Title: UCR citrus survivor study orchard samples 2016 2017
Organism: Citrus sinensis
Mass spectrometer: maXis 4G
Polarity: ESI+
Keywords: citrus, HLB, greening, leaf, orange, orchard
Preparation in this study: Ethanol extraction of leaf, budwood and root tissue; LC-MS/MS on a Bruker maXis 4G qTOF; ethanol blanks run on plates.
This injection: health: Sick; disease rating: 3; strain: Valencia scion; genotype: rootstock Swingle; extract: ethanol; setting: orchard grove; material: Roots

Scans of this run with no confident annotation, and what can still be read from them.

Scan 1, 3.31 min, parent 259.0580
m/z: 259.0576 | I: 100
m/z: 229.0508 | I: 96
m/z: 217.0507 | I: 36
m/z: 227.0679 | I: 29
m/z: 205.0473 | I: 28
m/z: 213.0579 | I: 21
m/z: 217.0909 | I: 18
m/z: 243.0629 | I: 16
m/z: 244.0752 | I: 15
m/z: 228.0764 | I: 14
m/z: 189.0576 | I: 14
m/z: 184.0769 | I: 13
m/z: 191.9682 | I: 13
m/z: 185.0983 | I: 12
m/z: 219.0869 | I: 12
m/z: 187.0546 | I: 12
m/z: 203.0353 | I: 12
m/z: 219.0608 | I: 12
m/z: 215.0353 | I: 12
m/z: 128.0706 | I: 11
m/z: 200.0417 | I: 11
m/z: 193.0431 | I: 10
Composition C12H12NaO5+; not identified further. Another ion of the same compound would help confirm this.

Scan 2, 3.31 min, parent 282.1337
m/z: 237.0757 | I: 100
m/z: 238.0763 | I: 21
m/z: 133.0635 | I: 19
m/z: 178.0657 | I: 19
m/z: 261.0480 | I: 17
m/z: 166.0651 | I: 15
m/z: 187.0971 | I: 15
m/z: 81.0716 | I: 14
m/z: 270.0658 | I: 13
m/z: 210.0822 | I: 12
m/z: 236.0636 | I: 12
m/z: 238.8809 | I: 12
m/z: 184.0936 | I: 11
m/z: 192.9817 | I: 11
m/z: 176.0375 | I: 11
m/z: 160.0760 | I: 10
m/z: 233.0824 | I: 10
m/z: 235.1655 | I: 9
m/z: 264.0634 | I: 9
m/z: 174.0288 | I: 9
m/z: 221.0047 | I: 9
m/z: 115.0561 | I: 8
Tentative composition C14H20NO5+.
Fragment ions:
- 237.0757: C12H13O5+
- 233.0824: C13H13O4+
- 187.0971: C9H15O4+
- 178.0657: C13H8N+
- 166.0651: C12H8N+
- 160.0760: C10H10NO+

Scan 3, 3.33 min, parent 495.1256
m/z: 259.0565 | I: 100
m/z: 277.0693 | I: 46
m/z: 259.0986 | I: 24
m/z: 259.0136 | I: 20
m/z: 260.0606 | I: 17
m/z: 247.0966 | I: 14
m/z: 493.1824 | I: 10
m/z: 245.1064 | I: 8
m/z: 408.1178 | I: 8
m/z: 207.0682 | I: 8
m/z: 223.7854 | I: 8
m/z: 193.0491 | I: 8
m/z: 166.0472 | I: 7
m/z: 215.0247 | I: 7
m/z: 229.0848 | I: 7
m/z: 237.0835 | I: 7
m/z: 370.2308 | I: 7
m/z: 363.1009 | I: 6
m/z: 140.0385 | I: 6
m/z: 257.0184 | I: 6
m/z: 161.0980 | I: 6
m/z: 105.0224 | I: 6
Tentative composition C24H24NaO10+.
Fragment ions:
- 259.0986: C15H15O4+

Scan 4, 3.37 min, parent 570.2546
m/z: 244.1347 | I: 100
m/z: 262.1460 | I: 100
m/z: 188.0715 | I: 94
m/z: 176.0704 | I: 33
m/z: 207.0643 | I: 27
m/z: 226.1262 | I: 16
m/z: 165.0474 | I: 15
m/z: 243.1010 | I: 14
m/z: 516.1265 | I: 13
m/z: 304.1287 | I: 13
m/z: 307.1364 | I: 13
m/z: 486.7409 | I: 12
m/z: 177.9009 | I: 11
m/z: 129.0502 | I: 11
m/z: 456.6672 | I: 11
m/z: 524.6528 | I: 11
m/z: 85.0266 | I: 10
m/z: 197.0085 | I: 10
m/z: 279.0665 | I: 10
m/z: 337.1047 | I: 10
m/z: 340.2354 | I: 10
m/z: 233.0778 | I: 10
Tentative composition C27H40NO12+.
Fragment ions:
- 340.2354: C15H34NO7+
- 279.0665: C17H11O4+
- 262.1460: C15H20NO3+
- 244.1347: C15H18NO2+
- 243.1010: C15H15O3+
- 207.0643: C11H11O4+
- 197.0085: C8H5O6+
- 188.0715: C11H10NO2+
- 176.0704: C10H10NO2+

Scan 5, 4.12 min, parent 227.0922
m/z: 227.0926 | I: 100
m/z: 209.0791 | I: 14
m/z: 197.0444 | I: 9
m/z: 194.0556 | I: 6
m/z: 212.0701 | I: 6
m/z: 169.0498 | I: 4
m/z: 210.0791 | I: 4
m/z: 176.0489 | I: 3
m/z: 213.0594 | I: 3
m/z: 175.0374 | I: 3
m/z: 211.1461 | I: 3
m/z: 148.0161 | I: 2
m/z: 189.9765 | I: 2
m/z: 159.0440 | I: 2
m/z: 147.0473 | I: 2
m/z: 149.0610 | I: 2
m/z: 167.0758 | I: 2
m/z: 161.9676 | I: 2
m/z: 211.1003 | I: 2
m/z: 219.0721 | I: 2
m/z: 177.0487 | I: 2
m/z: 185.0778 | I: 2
Composition C11H15O5+; not identified further. A better scan would help confirm this.

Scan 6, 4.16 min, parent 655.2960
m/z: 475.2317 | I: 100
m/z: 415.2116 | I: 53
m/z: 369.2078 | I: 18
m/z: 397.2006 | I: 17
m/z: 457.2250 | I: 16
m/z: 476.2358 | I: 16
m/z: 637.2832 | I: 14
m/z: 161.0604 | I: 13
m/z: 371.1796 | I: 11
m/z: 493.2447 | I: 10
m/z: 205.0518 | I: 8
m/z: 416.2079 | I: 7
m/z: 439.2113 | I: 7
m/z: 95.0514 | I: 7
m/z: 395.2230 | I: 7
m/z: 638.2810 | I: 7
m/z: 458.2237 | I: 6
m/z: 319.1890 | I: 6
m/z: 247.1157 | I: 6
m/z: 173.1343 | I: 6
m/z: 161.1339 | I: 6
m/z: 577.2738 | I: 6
Tentative composition C32H47O14+.
Fragment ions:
- 637.2832: C32H45O13+
- 493.2447: C26H37O9+
- 475.2317: C26H35O8+
- 415.2116: C24H31O6+
- 397.2006: C24H29O5+
- 395.2230: C25H31O4+
- 369.2078: C23H29O4+
- 319.1890: C19H27O4+
- 173.1343: C13H17+
- 161.1339: C12H17+
- 161.0604: C10H9O2+

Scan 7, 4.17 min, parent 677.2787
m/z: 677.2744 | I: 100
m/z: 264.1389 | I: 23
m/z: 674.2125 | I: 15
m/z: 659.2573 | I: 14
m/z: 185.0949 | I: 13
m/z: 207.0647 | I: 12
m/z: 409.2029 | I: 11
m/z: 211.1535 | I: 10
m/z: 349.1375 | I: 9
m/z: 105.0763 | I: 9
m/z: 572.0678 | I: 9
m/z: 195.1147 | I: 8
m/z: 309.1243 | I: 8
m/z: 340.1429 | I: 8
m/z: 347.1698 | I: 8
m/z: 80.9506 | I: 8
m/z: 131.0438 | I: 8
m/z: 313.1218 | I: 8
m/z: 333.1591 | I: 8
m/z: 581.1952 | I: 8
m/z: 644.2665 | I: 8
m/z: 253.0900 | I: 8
Tentative composition C32H46NaO14+. Another ion of the same compound would help confirm this.
Fragment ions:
- 677.2744: C32H46NaO14+ (precursor)
- 349.1375: C11H25O12+
- 253.0900: C9H17O8+

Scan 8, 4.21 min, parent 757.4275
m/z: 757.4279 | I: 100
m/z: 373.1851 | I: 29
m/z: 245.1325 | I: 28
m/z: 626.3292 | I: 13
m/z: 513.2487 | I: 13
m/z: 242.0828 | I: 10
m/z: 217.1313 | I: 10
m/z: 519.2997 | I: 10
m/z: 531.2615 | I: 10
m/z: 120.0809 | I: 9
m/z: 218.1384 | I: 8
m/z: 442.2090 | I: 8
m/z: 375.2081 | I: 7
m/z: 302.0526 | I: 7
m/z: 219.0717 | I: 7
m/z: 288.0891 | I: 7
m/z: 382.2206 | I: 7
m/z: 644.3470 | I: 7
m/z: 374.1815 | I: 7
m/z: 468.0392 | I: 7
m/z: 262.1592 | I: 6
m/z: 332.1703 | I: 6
Tentative composition C37H57N8O9+. A better scan would help confirm this.
Fragment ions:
- 757.4279: C37H57N8O9+ (precursor)
- 262.1592: C19H20N+
- 219.0717: C6H11N4O5+
- 218.1384: C10H20NO4+
- 120.0809: C8H10N+

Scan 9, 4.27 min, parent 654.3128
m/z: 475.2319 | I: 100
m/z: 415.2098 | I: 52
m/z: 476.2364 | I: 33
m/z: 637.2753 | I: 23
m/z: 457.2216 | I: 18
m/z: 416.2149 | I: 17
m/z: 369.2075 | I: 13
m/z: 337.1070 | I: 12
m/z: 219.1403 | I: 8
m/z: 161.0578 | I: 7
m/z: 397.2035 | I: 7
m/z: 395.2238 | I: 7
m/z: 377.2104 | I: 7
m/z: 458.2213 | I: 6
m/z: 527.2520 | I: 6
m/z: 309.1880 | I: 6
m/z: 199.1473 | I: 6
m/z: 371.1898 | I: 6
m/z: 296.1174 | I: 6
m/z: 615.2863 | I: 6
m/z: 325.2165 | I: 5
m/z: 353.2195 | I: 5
Tentative composition C32H48NO13+.
Fragment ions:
- 527.2520: C26H39O11+
- 475.2319: C26H35O8+
- 457.2216: C26H33O7+
- 415.2098: C24H31O6+
- 397.2035: C24H29O5+
- 395.2238: C25H31O4+
- 371.1898: C15H31O10+
- 369.2075: C23H29O4+
- 353.2195: C16H33O8+
- 337.1070: C20H17O5+
- 325.2165: C22H29O2+
- 309.1880: C21H25O2+
- 219.1403: C14H19O2+
- 199.1473: C15H19+

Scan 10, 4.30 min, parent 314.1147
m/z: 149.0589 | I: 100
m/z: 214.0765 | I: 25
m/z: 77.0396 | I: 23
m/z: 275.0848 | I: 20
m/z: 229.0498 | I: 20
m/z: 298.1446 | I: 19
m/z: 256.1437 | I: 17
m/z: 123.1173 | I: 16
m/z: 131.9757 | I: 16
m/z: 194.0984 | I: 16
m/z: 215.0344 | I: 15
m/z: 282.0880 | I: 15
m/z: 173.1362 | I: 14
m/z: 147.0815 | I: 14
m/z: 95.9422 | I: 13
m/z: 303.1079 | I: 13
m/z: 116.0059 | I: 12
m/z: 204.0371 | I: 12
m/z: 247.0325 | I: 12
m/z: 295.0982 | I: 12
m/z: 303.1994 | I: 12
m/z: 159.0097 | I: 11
Mass differences fit CH4O to 282.0880. Fragments with one fitting formula: 123.1173 C9H15+, 77.0396 C6H5+. No confident formula. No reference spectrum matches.

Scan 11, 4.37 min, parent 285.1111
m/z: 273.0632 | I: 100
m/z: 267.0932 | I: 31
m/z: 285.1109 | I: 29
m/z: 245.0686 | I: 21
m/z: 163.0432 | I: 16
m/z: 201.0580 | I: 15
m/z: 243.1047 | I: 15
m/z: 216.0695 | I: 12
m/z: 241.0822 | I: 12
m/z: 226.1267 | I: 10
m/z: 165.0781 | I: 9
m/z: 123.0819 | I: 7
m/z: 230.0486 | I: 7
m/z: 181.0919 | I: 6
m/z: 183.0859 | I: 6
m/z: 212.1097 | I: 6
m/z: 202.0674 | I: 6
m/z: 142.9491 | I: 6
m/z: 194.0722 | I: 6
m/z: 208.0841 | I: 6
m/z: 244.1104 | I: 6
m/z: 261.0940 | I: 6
Tentative composition C17H17O4+. A better scan would help confirm this. Some main peaks are unassigned, so the spectrum may be mixed.

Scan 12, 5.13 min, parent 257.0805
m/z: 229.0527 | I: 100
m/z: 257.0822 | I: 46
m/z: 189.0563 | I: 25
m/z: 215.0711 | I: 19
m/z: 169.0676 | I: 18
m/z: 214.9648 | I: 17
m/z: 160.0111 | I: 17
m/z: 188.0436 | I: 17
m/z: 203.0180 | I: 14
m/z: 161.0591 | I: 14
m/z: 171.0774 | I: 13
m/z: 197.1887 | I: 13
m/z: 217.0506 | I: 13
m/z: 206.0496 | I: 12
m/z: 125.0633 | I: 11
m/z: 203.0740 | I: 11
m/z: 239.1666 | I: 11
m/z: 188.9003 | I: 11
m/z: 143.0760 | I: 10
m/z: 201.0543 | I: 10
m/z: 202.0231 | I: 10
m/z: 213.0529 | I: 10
Tentative composition C15H13O4+. A better scan would help confirm this. Some main peaks are unassigned, so the spectrum may be mixed.

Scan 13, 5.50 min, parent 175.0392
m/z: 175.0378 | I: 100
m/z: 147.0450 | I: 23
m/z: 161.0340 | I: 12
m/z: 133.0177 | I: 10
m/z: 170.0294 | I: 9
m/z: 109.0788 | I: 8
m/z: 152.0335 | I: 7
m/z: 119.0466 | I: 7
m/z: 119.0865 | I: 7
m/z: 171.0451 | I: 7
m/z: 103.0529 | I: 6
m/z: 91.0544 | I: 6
C10H7O3+; most likely C10H6O3 as [M+H]+. No structure assigned.

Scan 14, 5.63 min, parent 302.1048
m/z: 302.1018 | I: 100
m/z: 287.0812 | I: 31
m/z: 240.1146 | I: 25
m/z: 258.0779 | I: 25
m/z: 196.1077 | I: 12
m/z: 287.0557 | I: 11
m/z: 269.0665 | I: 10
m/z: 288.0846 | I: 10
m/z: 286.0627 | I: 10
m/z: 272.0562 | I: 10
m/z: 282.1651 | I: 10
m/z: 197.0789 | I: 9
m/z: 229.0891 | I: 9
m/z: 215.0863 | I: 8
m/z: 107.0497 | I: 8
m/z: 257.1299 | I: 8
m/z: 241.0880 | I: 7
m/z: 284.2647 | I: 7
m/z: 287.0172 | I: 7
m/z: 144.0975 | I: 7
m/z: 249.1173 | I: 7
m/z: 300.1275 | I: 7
Tentative composition C16H16NO5+. A better scan would help confirm this.

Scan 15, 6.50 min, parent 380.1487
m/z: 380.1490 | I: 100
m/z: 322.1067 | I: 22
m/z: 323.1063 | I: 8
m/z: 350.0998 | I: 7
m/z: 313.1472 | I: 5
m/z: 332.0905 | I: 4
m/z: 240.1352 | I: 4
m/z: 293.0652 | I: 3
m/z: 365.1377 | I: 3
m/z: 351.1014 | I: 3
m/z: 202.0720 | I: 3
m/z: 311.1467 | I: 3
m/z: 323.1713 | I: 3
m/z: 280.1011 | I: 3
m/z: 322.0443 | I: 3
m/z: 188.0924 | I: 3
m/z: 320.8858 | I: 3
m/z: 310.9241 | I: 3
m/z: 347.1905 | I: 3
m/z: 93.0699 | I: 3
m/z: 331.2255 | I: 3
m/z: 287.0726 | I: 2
Tentative composition C22H22NO5+. A better scan would help confirm this.

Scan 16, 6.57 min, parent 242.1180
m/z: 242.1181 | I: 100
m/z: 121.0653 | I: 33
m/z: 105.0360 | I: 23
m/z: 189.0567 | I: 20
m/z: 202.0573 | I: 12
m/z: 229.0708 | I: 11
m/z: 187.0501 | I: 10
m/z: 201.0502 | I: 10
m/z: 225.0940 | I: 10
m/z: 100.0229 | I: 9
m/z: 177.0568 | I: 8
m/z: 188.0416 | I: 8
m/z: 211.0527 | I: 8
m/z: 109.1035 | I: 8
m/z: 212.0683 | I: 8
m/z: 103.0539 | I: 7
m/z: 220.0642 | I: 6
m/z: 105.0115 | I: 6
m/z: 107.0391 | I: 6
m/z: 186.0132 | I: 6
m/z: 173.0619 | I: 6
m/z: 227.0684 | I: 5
C15H16NO2+; most likely C15H15NO2 as [M+H]+. No structure assigned.

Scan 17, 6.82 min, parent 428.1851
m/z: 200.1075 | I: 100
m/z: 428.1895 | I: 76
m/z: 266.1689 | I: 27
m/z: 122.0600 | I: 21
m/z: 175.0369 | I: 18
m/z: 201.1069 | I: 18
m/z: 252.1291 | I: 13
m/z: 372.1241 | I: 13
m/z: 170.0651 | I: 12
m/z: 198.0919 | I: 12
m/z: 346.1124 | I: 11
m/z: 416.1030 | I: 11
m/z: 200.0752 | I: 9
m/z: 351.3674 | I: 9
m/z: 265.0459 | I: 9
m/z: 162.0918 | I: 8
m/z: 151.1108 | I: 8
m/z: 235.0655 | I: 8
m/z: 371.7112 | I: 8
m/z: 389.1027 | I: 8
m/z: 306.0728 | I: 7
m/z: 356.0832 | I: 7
Mass differences fit C4H8 to 372.1241. No confident formula. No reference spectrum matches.

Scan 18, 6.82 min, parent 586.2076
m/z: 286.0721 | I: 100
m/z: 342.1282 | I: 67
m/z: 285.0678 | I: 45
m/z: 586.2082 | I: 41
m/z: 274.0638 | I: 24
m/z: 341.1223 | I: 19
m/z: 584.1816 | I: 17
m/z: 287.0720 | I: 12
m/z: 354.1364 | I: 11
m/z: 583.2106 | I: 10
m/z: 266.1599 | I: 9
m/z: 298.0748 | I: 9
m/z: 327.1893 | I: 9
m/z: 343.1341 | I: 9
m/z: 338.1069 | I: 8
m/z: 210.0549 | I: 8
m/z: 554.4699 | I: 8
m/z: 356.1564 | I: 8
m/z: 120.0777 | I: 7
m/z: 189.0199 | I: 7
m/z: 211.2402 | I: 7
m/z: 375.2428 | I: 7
Tentative composition C33H32NO9+.
Fragment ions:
- 586.2082: C33H32NO9+ (precursor)
- 354.1364: C20H20NO5+
- 342.1282: C26H16N+
- 341.1223: C16H21O8+
- 286.0721: C15H12NO5+
- 210.0549: C13H8NO2+

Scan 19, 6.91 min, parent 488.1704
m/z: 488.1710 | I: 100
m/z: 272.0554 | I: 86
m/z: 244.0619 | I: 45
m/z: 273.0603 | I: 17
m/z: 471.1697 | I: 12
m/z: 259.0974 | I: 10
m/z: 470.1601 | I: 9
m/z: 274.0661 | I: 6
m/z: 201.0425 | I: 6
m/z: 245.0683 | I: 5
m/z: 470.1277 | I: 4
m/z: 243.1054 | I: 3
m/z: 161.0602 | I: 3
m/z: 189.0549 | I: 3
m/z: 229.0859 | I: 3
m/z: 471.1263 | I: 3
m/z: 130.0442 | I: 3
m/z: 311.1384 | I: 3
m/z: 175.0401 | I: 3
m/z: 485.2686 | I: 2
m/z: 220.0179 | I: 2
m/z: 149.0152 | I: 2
Mass differences fit H2O to 470.1601. Ranked ion formulas (unconfirmed): C23H31NNaO7S+ (90% of fragment height); C25H30NO7S+ (90% of fragment height). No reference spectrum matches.

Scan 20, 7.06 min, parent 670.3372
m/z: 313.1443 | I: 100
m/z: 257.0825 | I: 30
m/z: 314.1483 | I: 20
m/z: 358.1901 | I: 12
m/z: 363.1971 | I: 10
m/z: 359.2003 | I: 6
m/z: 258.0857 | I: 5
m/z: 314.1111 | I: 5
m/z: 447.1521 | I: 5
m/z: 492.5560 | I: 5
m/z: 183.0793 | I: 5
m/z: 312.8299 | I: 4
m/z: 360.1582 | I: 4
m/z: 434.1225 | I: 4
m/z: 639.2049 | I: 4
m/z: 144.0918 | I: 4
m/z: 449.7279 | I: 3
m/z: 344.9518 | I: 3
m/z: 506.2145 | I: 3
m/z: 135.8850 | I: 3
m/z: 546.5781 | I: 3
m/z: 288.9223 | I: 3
Tentative composition C40H48NO8+. Another ion of the same compound would help confirm this.
Fragment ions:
- 363.1971: C24H27O3+
- 359.2003: C25H27O2+
- 313.1443: C19H21O4+
- 257.0825: C15H13O4+
- 183.0793: C13H11O+

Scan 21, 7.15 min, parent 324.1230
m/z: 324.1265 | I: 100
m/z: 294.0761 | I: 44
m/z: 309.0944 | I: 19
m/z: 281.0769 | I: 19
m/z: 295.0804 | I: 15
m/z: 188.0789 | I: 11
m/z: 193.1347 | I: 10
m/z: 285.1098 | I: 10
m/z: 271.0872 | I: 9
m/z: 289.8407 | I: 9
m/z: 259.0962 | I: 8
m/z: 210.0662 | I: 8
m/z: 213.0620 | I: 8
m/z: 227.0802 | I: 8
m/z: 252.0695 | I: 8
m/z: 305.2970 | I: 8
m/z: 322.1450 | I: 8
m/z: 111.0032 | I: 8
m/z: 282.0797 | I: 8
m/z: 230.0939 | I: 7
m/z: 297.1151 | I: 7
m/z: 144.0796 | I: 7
Tentative composition C19H18NO4+.

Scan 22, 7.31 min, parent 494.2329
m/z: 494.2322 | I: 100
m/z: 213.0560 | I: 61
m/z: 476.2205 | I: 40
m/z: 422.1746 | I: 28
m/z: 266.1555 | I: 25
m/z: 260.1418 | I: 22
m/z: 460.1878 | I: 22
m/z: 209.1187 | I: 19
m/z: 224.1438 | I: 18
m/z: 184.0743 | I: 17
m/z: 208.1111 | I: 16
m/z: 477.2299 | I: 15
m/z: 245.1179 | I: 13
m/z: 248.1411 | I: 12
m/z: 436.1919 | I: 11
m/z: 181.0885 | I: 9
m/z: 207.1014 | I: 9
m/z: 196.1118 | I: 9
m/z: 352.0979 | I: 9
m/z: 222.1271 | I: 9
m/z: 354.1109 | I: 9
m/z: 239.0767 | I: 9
Mass differences fit H2O to 476.2205. Ranked ion formulas (unconfirmed): C32H32NO4+ (100% of fragment height); C25H37NO7P+ (100% of fragment height). If C32H32NO4+: assigned ions: 476.2205 C32H30NO3+, 460.1878 C31H26NO3+, 436.1919 C29H26NO3+, 422.1746 C28H24NO3+, 354.1109 C23H16NO3+, 352.0979 C23H14NO3+, 266.1555 C18H20NO+, 245.1179 C15H17O3+, 224.1438 C16H18N+, 222.1271 C16H16N+, 213.0560 C13H9O3+, 209.1187 C12H17O3+, 208.1111 C15H14N+, 207.1014 C12H15O3+, 196.1118 C14H14N+. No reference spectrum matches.
